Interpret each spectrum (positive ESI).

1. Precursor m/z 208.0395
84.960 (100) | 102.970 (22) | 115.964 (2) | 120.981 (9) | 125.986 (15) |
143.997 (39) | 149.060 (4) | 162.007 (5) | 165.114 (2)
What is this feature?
Reads as calcium adduct ion (CaC7H10N3O2+). Retention time: 436 s.

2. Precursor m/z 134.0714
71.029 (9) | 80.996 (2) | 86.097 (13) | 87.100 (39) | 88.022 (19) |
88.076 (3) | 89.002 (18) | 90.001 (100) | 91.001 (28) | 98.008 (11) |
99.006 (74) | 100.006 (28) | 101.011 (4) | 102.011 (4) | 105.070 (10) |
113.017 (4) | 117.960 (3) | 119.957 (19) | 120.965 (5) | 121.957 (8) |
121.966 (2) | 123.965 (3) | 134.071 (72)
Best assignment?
Ion formula C7H8N3+; adduct and structure open. A better scan would help confirm this. Much of the strong signal is not assigned to this ion. Retention time: 436 s.

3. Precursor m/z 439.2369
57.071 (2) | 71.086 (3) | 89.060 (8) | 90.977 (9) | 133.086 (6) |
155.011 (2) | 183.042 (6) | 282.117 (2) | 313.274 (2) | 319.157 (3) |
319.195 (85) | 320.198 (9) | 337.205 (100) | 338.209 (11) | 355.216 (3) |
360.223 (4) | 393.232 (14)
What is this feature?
Losses from the precursor: CH2O2 to 393.232. Small ions: 133.086 C6H13O3+, 89.060 C4H9O2+. Formula candidates: C21H35N4O4S+ 0.19. Retention time: 437 s.

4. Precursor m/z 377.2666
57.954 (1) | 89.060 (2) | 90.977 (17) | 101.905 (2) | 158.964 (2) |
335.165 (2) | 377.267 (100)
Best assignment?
Ion formula C21H38NaO4+; adduct and structure open. Another ion of the same compound would help confirm this. Retention time: 438 s.

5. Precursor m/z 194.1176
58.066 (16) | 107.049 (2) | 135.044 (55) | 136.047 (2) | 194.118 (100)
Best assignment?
Tentatively (4-carboxyphenyl)methyl-trimethylazanium, C[N+](C)(C)Cc1ccc(C(=O)O)cc1 (C11H16NO2, [M]+). Retention time: 438 s.
Candidates for C11H16NO2 [M]+, with the chance of each: (4-carboxyphenyl)methyl-trimethylazanium, C[N+](C)(C)Cc1ccc(C(=O)O)cc1: 0.58 | (3-carboxyphenyl)methyl-trimethylazanium, C[N+](C)(C)Cc1cccc(C(=O)O)c1: 0.06 | not listed: 0.36
Peaks: 194.118: precursor | 135.044: C8H7O2+ (C3H9N lost) | 107.049: C7H7O+ (C4H9NO lost) | 58.066: C3H8N+

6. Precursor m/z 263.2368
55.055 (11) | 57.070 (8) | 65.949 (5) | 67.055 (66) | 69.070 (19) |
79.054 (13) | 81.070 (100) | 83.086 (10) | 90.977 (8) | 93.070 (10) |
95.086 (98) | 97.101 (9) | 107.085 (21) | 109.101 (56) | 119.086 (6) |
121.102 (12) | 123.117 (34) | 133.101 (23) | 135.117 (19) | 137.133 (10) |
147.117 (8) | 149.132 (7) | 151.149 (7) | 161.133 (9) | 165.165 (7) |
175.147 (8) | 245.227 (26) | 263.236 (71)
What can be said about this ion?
Ion formula C18H31O+; adduct and structure open. Retention time: 439 s.
Peaks: 263.236: precursor | 245.227: C18H29+ (H2O lost) | 175.147: C13H19+ (C5H12O lost) | 161.133: C12H17+ | 151.149: C11H19+ | 149.132: C11H17+ | 147.117: C11H15+ | 137.133: C10H17+ | 135.117: C10H15+ | 133.101: C10H13+ | 123.117: C9H15+ | 121.102: C9H13+ | 119.086: C9H11+ | 109.101: C8H13+ | 107.085: C8H11+ | 97.101: C7H13+ | 95.086: C7H11+ | 93.070: C7H9+ | 83.086: C6H11+ | 81.070: C6H9+ | 79.054: C6H7+ | 69.070: C5H9+ | 67.055: C5H7+ | 57.070: C4H9+ | 55.055: C4H7+

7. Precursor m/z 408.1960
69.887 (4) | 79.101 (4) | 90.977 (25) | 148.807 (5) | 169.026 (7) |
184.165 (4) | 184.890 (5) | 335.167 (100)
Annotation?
Formula candidates: C18H35NO5PS+ 0.23. Retention time: 440 s.

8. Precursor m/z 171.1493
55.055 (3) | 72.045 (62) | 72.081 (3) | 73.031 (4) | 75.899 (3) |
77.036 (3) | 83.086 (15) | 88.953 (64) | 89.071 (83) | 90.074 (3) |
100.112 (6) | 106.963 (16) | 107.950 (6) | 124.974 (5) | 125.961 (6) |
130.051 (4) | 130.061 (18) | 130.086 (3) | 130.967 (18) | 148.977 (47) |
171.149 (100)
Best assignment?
C9H19N2O+; most likely C9H18N2O as [M+H]+. No structure assigned. Retention time: 441 s.

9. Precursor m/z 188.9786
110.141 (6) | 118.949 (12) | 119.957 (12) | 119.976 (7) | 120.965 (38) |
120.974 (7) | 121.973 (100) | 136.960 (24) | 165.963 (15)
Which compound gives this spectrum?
Likely inorganic or metal-containing ion. Retention time: 445 s.

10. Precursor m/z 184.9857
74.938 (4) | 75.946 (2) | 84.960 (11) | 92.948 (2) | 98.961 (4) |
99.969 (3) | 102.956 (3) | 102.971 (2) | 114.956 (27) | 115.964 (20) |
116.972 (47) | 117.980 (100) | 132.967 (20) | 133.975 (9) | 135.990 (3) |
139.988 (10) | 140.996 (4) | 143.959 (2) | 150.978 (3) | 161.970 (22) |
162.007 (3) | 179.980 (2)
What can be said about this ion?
Likely inorganic or metal-containing ion. Retention time: 446 s.

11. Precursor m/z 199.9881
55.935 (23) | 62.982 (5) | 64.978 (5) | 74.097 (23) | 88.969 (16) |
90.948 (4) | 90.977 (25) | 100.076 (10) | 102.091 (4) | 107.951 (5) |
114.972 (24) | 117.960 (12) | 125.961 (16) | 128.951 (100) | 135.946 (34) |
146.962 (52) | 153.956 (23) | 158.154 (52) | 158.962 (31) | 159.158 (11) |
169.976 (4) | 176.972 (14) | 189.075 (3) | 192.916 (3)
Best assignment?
Likely inorganic or metal-containing ion. Retention time: 446 s.

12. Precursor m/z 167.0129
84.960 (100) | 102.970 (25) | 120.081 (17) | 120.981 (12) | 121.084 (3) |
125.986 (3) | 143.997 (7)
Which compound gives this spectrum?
Reads as calcium adduct ion (CaC5H7N2O2+). Retention time: 446 s.

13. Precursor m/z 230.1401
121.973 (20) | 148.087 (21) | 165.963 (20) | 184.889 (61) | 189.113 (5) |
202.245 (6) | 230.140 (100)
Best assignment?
Best ion formula, uncertain: C12H16N5+. Another ion of the same compound would help confirm this. Retention time: 447 s.

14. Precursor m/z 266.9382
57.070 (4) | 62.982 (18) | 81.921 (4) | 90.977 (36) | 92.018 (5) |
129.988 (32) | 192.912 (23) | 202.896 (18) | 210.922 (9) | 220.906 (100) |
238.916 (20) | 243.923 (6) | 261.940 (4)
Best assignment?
Likely inorganic or metal-containing ion. Retention time: 451 s.

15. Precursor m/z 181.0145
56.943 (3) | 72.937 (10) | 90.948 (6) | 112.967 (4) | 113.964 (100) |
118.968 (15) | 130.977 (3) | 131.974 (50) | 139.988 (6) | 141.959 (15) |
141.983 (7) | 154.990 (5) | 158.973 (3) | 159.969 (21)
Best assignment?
Likely inorganic or metal-containing ion. Retention time: 451 s.
